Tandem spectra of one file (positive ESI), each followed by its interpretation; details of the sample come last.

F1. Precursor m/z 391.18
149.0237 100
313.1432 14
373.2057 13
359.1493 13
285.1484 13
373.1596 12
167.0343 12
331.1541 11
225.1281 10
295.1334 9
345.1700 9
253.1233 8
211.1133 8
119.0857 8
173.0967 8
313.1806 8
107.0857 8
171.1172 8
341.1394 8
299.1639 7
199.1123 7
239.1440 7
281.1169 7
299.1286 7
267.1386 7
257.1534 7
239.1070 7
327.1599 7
By mass alone: 171.1172 C13H15+, 119.0857 C9H11+, 107.0857 C8H11+. tR 467 s.

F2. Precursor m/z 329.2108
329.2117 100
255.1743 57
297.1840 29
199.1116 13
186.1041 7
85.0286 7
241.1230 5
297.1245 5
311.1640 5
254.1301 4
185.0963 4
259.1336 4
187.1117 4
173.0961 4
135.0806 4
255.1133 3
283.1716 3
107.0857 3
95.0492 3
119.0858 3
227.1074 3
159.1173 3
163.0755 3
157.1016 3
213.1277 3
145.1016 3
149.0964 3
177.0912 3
By mass alone: 135.0806 C9H11O+, 119.0858 C9H11+, 107.0857 C8H11+, 95.0492 C6H7O+, 85.0286 C4H5O2+. tR 469 s.

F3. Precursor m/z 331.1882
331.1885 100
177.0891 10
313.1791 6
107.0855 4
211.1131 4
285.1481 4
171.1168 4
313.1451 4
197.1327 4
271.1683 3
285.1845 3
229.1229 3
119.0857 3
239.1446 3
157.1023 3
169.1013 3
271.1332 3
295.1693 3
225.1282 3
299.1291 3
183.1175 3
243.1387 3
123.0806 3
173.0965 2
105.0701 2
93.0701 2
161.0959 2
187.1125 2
By mass alone: 123.0806 C8H11O+, 119.0857 C9H11+, 107.0855 C8H11+, 105.0701 C8H9+, 93.0701 C7H9+. tR 470 s.

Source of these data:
Source given for the study: environmental samples
Acquired on: Q Exactive
Preparation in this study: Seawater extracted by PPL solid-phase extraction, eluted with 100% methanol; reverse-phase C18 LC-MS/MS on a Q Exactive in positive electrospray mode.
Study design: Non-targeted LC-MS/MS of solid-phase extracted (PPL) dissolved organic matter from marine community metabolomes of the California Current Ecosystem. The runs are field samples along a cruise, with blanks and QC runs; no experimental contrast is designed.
Latitude and longitude as deposited: 34.85 N, 121.43 W
Method: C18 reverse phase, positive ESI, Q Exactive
Material: seawater dissolved organic matter
Extract: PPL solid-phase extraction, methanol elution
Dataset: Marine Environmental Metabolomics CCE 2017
